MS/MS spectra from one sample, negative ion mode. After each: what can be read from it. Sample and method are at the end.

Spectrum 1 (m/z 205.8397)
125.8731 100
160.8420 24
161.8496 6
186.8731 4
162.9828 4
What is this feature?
Likely inorganic or metal-containing ion. Energy setting: 25.

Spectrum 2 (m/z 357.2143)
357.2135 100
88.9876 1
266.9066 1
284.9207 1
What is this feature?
Ion formula probably C16H29N4O5-. A better scan would help confirm this. Energy setting: 10.

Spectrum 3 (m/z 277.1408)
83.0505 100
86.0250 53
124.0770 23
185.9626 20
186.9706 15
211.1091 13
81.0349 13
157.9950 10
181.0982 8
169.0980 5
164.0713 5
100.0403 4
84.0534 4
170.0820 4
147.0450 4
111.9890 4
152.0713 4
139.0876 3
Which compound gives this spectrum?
Ion formula probably C11H21N2O6-. Energy setting: 50.
Annotated peaks: 211.1091 C10H15N2O3- (CH6O3 lost); 181.0982 C9H13N2O2- (C2H8O4 lost); 170.0820 C8H12NO3- (C3H9NO3 lost); 169.0980 C8H13N2O2- (C3H8O4 lost); 164.0713 C9H10NO2- (C2H11NO4 lost); 124.0770 C7H10NO- (C4H11NO5 lost); 100.0403 C4H6NO2- (C7H15NO4 lost); 86.0250 C3H4NO2- (C8H17NO4 lost); 83.0505 C5H7O- (C6H14N2O5 lost); 81.0349 C5H5O- (C6H16N2O5 lost)

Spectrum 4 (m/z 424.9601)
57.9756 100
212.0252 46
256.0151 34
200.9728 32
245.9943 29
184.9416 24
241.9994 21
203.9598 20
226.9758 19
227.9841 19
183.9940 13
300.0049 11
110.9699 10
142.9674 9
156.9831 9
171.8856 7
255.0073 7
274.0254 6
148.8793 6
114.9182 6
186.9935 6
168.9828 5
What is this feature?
Likely inorganic or metal-containing ion. Energy setting: 50.

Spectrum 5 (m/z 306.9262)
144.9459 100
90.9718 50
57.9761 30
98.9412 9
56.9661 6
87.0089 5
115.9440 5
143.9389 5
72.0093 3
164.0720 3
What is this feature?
Likely inorganic or metal-containing ion. Energy setting: 50.

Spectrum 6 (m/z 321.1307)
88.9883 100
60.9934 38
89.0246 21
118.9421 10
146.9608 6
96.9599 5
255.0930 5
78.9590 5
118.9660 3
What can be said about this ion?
Small ions: 89.0246 C3H5O3-. Often a marker: 89.0246 (lactate); isomers are possible. Formula candidates: C12H21N2O8- (score 0.38, explains 52%). Energy setting: 50.

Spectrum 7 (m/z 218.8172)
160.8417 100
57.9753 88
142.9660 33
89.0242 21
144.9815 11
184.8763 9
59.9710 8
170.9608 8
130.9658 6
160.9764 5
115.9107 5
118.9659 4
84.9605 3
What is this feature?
Likely inorganic or metal-containing ion. Energy setting: 50.

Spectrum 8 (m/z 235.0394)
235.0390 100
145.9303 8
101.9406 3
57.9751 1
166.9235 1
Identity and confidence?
Likely inorganic or metal-containing ion. Energy setting: 10.

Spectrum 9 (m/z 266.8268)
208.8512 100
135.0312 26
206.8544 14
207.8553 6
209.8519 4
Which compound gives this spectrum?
Likely inorganic or metal-containing ion. Energy setting: 20.

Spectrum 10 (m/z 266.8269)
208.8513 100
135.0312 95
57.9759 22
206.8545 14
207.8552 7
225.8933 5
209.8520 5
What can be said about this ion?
Likely inorganic or metal-containing ion. Energy setting: 30.

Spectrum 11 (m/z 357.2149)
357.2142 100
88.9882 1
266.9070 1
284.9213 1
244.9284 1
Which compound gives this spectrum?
Ion formula probably C16H29N4O5-. A better scan would help confirm this. Energy setting: 20.

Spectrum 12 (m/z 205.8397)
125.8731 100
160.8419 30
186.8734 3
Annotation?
Likely inorganic or metal-containing ion. Energy setting: 30.

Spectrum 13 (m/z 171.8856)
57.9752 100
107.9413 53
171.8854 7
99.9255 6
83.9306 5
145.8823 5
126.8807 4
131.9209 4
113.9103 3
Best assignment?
Ion C2Cl2NS2-, likely [M-H]- of C2HCl2NS2; structure open. Energy setting: 30.
Annotated peaks: 171.8854 precursor; 107.9413 C2Cl2N- (S2 lost); 57.9752 CNS- (CCl2S lost)

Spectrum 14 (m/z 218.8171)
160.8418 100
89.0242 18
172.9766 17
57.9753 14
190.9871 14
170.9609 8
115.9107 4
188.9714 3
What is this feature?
Likely inorganic or metal-containing ion. Energy setting: 25.

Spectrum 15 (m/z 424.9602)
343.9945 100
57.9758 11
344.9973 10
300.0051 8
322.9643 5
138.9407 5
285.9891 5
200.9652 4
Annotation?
Formula candidates: C11H9N2O12S2- (score 0.27, explains 81%). Energy setting: 20.

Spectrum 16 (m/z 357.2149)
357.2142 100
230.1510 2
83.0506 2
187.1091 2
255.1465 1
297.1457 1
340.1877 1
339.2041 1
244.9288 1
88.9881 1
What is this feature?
Ion formula probably C16H29N4O5-. Energy setting: 25.
Annotated peaks: 357.2142 precursor; 340.1877 C16H26N3O5- (NH3 lost); 339.2041 C16H27N4O4- (H2O lost); 297.1457 C14H21N2O5- (C2H8N2 lost); 255.1465 C11H19N4O3- (C5H10O2 lost); 230.1510 C10H20N3O3- (C6H9NO2 lost); 187.1091 C8H15N2O3- (C8H14N2O2 lost); 88.9881 C2HO4-; 83.0506 C5H7O-

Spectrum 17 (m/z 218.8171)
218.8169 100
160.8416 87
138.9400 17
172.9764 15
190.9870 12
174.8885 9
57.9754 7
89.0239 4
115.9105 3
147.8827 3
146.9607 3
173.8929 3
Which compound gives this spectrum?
Likely inorganic or metal-containing ion. Energy setting: 10.

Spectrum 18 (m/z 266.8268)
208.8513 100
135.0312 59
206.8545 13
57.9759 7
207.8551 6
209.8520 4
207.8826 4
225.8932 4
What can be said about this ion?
Likely inorganic or metal-containing ion. Energy setting: 25.

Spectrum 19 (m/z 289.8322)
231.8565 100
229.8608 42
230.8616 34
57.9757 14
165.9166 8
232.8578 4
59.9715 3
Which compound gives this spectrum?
Likely inorganic or metal-containing ion. Energy setting: 30.

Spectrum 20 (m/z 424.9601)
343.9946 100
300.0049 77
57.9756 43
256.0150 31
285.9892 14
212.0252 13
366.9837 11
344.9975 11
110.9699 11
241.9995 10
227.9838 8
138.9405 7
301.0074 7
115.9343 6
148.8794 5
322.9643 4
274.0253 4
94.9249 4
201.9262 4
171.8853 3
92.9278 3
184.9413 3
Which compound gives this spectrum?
Formula candidates: C11H9N2O12S2- (score 0.20, explains 79%). Energy setting: 30.

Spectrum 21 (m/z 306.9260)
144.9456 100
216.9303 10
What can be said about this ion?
Likely inorganic or metal-containing ion. Energy setting: 30.

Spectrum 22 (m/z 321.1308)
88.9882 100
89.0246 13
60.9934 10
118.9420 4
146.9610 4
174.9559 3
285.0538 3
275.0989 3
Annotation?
Small ions: 89.0246 C3H5O3-. Formula candidates: C12H21N2O8- (score 0.20, explains 41%). Energy setting: 30.

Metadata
Source given for the study: Homo sapiens
Dataset: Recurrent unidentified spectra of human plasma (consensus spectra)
